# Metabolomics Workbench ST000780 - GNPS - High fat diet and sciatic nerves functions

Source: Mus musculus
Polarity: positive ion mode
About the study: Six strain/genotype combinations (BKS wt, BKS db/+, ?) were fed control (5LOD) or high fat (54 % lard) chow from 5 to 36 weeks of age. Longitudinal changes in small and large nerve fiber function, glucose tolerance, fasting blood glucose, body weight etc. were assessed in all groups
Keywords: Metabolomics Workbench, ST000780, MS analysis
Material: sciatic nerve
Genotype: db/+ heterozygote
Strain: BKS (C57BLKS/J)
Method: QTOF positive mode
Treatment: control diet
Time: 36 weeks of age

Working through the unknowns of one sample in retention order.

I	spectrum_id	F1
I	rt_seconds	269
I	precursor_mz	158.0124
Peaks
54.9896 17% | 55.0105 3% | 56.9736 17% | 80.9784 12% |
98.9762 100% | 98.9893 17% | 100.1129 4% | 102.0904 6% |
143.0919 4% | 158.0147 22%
Likely inorganic or metal-containing ion. (p = 0.80)

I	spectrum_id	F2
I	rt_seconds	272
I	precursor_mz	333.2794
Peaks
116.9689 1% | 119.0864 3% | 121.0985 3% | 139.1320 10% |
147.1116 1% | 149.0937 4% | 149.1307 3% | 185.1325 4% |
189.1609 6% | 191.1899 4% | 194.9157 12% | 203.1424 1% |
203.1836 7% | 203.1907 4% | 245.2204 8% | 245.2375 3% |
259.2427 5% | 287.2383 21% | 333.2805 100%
Best ion formula, uncertain: C22H37O2+. This scan alone may not settle the call.

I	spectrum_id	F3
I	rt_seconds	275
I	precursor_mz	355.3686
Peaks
55.0573 4% | 57.0728 5% | 69.0721 7% | 71.0873 3% |
81.0716 4% | 83.0871 7% | 93.0712 2% | 95.0868 4% |
97.0658 2% | 97.1024 7% | 100.0767 2% | 109.1023 3% |
111.0811 3% | 111.1177 4% | 114.0922 3% | 121.1016 5% = C9H13+ |
123.1175 3% | 125.0965 3% | 128.1077 3% | 135.1173 8% = C10H15+ |
139.1126 2% | 142.1234 2% | 149.1328 6% = C11H17+ | 163.1479 5% = C12H19+ |
177.1638 3% | 198.1853 2% | 226.2160 3% | 240.2321 3% |
254.2486 3% | 268.2640 3% | 282.2789 3% | 303.3053 24% |
321.3159 41% | 337.2677 3% | 338.3419 100% = C22H44NO+ (NH3 lost) | 355.3682 2% = C22H47N2O+ precursor
Best ion formula, uncertain: C22H47N2O+. (p = 0.81)

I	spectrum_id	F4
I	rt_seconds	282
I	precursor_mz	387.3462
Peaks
57.0723 6% | 71.0870 8% | 81.0724 5% | 85.1033 2% |
95.0856 6% = C7H11+ | 97.1008 4% | 109.1029 3% | 116.9665 2% |
123.1184 4% | 193.0233 2% | 193.0598 5% | 195.0348 8% |
277.2920 3% | 295.3019 26% | 313.3015 4% | 327.1075 3% |
369.3351 100% = C23H45O3+ (H2O lost) | 387.3489 24% = C23H47O4+ precursor
A weak lead: MG 20:0, C23H46O4, [M+H]+. This scan alone may not settle the call. (p = 0.58)

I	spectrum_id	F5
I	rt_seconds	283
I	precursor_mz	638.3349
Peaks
223.0522 3% | 271.2064 3% | 279.1165 4% | 335.1784 5% |
453.1231 7% = C21H27O7P2+ | 509.1847 26% = C25H35O7P2+ | 565.2476 17% = C29H43O7P2+ (C4H11N lost) | 621.3121 100% = C33H51O7P2+ (NH3 lost) |
638.3383 15% = C33H54NO7P2+ precursor
Best ion formula, uncertain: C33H54NO7P2+. (p = 0.59).
Chance of each structure for C33H50O7P2 [M+NH4]+: CC(C)(C)c1ccc(OP2OCC3(CO2)COP(=O)(Oc2ccc(C(C)(C)C)cc2C(C)(C)C)OC3)c(C(C)(C)C)c1 (0.39); not listed (0.61)

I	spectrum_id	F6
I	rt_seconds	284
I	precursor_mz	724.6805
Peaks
100.1121 6% | 119.0838 3% | 184.0732 3% | 303.3039 4% = C22H39+ |
321.3162 10% = C22H41O+ | 338.3418 100% = C22H44NO+ | 369.3290 4% | 625.4078 3% |
683.2465 2% | 724.6816 12% = C45H90NO5+ precursor
Best ion formula, uncertain: C45H90NO5+. (p = 0.66)

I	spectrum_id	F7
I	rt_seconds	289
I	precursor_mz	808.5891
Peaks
325.2550 3% | 335.2409 5% | 353.2473 20% = C24H33O2+ | 371.2599 20% = C24H35O3+ |
389.2697 15% = C24H37O4+ | 515.3009 4% | 533.3149 6% | 623.5003 6% |
629.5142 6% = C40H69O5+ | 755.5493 4% | 773.5536 100% = C46H77O9+ (H2O + NH3 lost) | 791.5685 8% = C46H79O10+ (NH3 lost) |
808.5913 58% = C46H82NO10+ precursor
Best ion formula, uncertain: C46H82NO10+. This scan alone may not settle the call. (p = 0.77)

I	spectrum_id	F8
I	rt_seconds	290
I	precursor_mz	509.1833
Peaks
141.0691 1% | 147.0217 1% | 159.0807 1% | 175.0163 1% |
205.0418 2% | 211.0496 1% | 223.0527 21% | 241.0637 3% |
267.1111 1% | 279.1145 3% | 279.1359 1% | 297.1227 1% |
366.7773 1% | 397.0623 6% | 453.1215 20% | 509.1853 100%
Likely metal adduct ion. (p = 0.66)

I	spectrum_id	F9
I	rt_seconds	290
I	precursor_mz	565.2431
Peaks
205.0420 1% | 215.1423 2% | 223.0515 17% = C11H12O3P+ | 241.0620 2% |
271.2061 4% = C19H27O+ | 279.1142 10% | 297.1273 2% | 335.1761 5% |
371.0495 3% | 397.0580 4% | 413.3208 2% | 431.3365 2% |
453.1222 17% = C21H27O7P2+ | 509.1848 72% = C25H35O7P2+ (C4H8 lost) | 565.2472 100% = C29H43O7P2+ precursor
Best ion formula, uncertain: C29H43O7P2+. (p = 0.58)

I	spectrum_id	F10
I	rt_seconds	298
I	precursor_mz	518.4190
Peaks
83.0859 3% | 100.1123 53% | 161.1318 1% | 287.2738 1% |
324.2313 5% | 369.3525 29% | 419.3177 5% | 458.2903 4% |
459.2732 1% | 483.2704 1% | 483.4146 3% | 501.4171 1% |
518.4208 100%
Candidate ion formulas, none certain: C32H56NO4+ 0.76. Under C32H56NO4+: peaks explained: 419.3177 C26H43O4+, 369.3525 C27H45+, 100.1123 C6H14N+, 83.0859 C6H11+.

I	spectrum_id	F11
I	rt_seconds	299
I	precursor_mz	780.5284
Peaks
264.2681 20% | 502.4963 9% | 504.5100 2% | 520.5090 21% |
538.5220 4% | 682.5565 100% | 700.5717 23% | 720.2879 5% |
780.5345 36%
Ion formula C40H78NO11S+; adduct and structure open.

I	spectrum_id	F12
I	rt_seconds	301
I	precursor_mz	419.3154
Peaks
57.0721 8% | 71.0870 20% | 85.1020 14% = C6H13+ | 127.1480 20% = C9H19+ |
149.0235 100% = C8H5O3+ | 167.0338 3% | 275.1635 29% = C17H23O3+ | 293.1760 9% = C17H25O4+ |
314.9866 5% | 402.3449 3% | 419.3157 83% = C26H43O4+ precursor
[M+H]+ of C26H42O4; probably Diisononyl phthalate, CC(C)CCCCCCOC(=O)c1ccccc1C(=O)OCCCCCCC(C)C or a near isomer. Class: Benzene and substituted derivatives. (p = 0.76).
Chance of each structure for C26H42O4 [M+H]+: Diisononyl phthalate, CC(C)CCCCCCOC(=O)c1ccccc1C(=O)OCCCCCCC(C)C (0.76); Bis(3,5,5-trimethylhexyl) phthalate, CC(CCOC(=O)c1ccccc1C(=O)OCCC(C)CC(C)(C)C)CC(C)(C)C (0.08); not listed (0.16)

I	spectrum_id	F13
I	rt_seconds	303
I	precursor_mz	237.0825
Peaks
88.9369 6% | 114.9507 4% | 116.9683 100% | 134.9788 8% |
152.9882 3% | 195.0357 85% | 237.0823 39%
Reads as calcium adduct ion (CaC8H21O3S+). (p = 0.93)

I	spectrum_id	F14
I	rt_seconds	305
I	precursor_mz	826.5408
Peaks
549.4866 100% = C35H65O4+ | 809.5158 14% = C41H78O13P+ (NH3 lost) | 826.5447 11% = C41H81NO13P+ precursor
Ion C41H81NO13P+, likely [M+NH4]+ of C41H77O13P; structure open. Class: Glycerophospholipids. This scan alone may not settle the call. (p = 0.77)

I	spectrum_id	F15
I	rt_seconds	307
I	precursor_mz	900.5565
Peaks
623.5014 100% | 883.5312 15% = C47H80O13P+ (NH3 lost) | 900.5575 13% = C47H83NO13P+ precursor
Ion C47H83NO13P+, likely [M+NH4]+ of C47H79O13P; structure open. (p = 0.90)

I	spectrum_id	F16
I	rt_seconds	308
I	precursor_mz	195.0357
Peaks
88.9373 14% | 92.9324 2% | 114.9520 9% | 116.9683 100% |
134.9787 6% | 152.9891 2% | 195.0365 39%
Likely inorganic or metal-containing ion. (p = 0.80)
